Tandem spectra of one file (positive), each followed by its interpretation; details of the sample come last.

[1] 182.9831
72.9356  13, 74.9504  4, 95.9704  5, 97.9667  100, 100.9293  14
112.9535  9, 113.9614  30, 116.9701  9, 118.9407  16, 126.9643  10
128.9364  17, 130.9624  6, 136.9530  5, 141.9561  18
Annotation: Reads as inorganic or metal-containing ion. (p = 0.80). It comes off at 12.4 min.

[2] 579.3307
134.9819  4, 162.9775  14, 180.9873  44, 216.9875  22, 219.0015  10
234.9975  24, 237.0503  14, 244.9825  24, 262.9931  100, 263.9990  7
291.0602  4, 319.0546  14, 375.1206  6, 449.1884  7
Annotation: Ion C28H52O10P+, likely [M+H]+ of C28H51O10P; structure open. This scan alone may not settle the call. (p = 0.78). It comes off at 8.3 min.
Possible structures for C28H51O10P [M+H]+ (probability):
CCCCOC(=O)CC(C(=O)OCCCC)P(=O)(OCCCC)C(CC(=O)OCCCC)C(=O)OCCCC (in silico), p=0.13
none of these, p=0.87
Annotated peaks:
449.1884: C20H34O9P+
244.9825: C8H6O7P+
219.0015: C7H8O6P+
216.9875: C7H6O6P+
180.9873: C4H6O6P+
162.9775: C4H4O5P+

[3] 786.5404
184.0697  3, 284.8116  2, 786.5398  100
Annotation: Tentative composition C44H78NNaO7P+. Another ion of the same compound would help confirm this. (p = 0.80). It comes off at 9.6 min.

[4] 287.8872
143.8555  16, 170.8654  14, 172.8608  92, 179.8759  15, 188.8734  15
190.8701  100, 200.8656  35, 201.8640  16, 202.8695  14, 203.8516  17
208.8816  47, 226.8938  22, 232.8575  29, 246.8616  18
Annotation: Reads as inorganic or metal-containing ion. (p = 0.80). It comes off at 12.3 min.

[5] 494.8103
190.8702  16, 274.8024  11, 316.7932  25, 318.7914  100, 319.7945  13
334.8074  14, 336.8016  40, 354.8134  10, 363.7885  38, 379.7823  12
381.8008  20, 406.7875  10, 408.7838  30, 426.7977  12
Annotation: Reads as inorganic or metal-containing ion. (p = 0.80). It comes off at 10.6 min.

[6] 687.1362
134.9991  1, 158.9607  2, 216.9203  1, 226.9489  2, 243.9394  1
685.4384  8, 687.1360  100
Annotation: Reads as inorganic or metal-containing ion. This scan alone may not settle the call. (p = 0.76). It comes off at 11.6 min.

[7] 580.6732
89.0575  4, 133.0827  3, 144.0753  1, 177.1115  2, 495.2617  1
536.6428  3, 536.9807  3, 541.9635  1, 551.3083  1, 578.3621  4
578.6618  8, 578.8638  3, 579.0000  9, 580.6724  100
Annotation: By mass alone: 89.0575 C4H9O2+. It comes off at 6.9 min.

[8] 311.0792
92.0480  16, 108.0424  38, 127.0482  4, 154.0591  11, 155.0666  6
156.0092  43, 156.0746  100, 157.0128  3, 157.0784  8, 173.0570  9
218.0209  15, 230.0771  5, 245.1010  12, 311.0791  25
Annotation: Likely Sulfadimethoxine, COc1cc(NS(=O)(=O)c2ccc(N)cc2)nc(OC)n1 (C12H14N4O4S, [M+H]+). Likely class: Benzene and substituted derivatives. This scan alone may not settle the call. (p = 0.72). It comes off at 3.9 min.
Possible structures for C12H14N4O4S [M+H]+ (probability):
Sulfadimethoxine, COc1cc(NS(=O)(=O)c2ccc(N)cc2)nc(OC)n1, p=0.72
sulphamoprine, COc1cc(OC)nc(NS(=O)(=O)c2ccc(N)cc2)n1, p=0.08
Sulfadoxine, COc1ncnc(NS(=O)(=O)c2ccc(N)cc2)c1OC, p=0.05
none of these, p=0.15
Annotated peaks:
311.0791: precursor
245.1010: C12H13N4O2+ (H2O2S lost)
218.0209: C6H8N3O4S+ from *S(=O)(=O)Nc1cc(OC)nc(OC)n1
156.0746: C6H10N3O2+ from *Nc1cc(OC)nc(OC)n1
156.0092: C6H6NO2S+ from *S(=O)(=O)c1ccc(N)cc1
154.0591: C6H8N3O2+ from *Nc1cc(OC)nc(OC)n1
108.0424: C6H6NO+
92.0480: C6H6N+ from *c1ccc(N)cc1

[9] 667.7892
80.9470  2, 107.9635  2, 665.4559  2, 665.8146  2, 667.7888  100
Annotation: Reads as inorganic or metal-containing ion. This scan alone may not settle the call. (p = 0.73). It comes off at 11.3 min.

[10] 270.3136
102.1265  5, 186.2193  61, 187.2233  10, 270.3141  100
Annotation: Tentative composition C18H40N+. (p = 0.80). It comes off at 6.0 min.
Annotated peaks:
270.3141: precursor
186.2193: C12H28N+ (C6H12 lost)
102.1265: C6H16N+

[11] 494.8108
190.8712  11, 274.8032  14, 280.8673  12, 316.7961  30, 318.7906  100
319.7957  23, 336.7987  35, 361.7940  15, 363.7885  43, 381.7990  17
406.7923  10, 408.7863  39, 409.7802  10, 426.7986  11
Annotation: Reads as inorganic or metal-containing ion. (p = 0.80). It comes off at 11.1 min.

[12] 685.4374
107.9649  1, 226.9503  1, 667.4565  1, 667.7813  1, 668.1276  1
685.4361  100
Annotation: Tentative composition C42H63NaO4P+. Another ion of the same compound would help confirm this. It comes off at 11.4 min.

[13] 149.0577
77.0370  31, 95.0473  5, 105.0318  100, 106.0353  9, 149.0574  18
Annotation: Tentative composition C7H10NaO2+. May be an in-source fragment. It comes off at 6.0 min.

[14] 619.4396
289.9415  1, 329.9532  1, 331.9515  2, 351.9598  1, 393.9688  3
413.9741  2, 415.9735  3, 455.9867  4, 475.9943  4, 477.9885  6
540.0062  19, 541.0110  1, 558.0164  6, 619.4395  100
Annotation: Tentative composition C31H64NaO10+. Another ion of the same compound would help confirm this. It comes off at 7.3 min.

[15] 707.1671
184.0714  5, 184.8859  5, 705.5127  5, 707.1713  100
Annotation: Reads as siloxane background ion. This scan alone may not settle the call. (p = 0.93). It comes off at 9.6 min.

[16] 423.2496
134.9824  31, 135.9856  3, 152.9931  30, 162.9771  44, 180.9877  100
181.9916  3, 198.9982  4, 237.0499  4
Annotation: Tentatively dibutyl 2-dibutoxyphosphorylbutanedioate, CCCCOC(=O)CC(C(=O)OCCCC)P(=O)(OCCCC)OCCCC (C20H39O7P, [M+H]+). Likely class: Organic phosphonic acids and derivatives. (p = 0.64). It comes off at 7.5 min.
Possible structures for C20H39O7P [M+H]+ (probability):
dibutyl 2-dibutoxyphosphorylbutanedioate, CCCCOC(=O)CC(C(=O)OCCCC)P(=O)(OCCCC)OCCCC, p=0.64
none of these, p=0.36
Annotated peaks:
180.9877: C4H6O6P+
162.9771: C4H4O5P+
152.9931: C3H6O5P+
134.9824: C3H4O4P+

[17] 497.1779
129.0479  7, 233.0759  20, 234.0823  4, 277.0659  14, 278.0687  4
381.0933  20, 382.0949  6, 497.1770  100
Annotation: Ion C25H30NaO9+, likely [M+Na]+ of C25H30O9; structure open. Likely class: Benzene and substituted derivatives. (p = 0.90). It comes off at 5.7 min.
Annotated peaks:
497.1770: precursor
381.0933: C19H18NaO7+

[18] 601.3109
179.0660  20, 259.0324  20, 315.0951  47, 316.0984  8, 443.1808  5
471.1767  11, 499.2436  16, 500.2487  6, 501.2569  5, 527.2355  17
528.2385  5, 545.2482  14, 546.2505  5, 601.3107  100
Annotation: Ion C28H51NaO10P+, likely [M+Na]+ of C28H51O10P; structure open. (p = 0.85). It comes off at 8.3 min.
Annotated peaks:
601.3107: precursor
545.2482: C24H43NaO10P+ (C4H8 lost)
527.2355: C24H41NaO9P+ (C4H10O lost)
179.0660: C8H12NaO3+

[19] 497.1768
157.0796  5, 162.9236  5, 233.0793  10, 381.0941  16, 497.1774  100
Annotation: Tentative composition C25H30NaO9+. This scan alone may not settle the call. (p = 0.82). It comes off at 5.7 min.
Annotated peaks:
497.1774: precursor
381.0941: C19H18NaO7+
233.0793: C13H13O4+

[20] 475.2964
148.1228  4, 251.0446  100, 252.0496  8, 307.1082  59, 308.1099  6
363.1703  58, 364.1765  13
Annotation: Tentatively bis(2,4-ditert-butylphenyl) hydrogen phosphate, CC(C)(C)c1ccc(OP(=O)(O)Oc2ccc(C(C)(C)C)cc2C(C)(C)C)c(C(C)(C)C)c1 (C28H43O4P, [M+H]+). Likely class: Organic phosphoric acids and derivatives. (p = 0.56). It comes off at 8.0 min.
Possible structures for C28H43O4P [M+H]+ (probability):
bis(2,4-ditert-butylphenyl) hydrogen phosphate, CC(C)(C)c1ccc(OP(=O)(O)Oc2ccc(C(C)(C)C)cc2C(C)(C)C)c(C(C)(C)C)c1, p=0.56
none of these, p=0.44
Annotated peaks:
363.1703: C20H28O4P+
307.1082: C16H20O4P+

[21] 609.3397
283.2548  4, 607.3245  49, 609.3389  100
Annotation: Reads as siloxane background ion. This scan alone may not settle the call. (p = 0.93). It comes off at 8.9 min.

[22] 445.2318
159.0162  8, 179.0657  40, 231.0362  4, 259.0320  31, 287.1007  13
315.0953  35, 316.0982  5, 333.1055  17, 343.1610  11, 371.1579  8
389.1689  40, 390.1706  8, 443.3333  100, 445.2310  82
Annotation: Tentative composition C20H39NaO7P+. (p = 0.90). It comes off at 7.5 min.
Annotated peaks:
445.2310: precursor
389.1689: C16H31NaO7P+ (C4H8 lost)
371.1579: C16H29NaO6P+ (C4H10O lost)
333.1055: C12H23NaO7P+
315.0953: C12H21NaO6P+
287.1007: C11H21NaO5P+
259.0320: C8H13NaO6P+
179.0657: C8H12NaO3+
159.0162: C4H9NaO3P+

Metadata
Source: Homo sapiens
MS platform: maXis
Clinical group: pregnant
Treatment: after probiotic supplement
Material: vaginal swab
Method: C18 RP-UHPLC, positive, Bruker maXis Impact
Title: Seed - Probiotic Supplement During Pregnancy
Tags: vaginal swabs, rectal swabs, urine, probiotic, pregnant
